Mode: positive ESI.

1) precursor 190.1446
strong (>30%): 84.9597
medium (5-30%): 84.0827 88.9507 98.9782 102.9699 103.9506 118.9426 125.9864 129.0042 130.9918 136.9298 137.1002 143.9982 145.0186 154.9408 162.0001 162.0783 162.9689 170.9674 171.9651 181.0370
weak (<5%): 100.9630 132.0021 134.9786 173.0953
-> Tentative composition C9H20NO3+. Much of the strong signal is not assigned to this ion. Observed at 0.9 min.

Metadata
Instrument: maXis
Sample: run type: blank
Title: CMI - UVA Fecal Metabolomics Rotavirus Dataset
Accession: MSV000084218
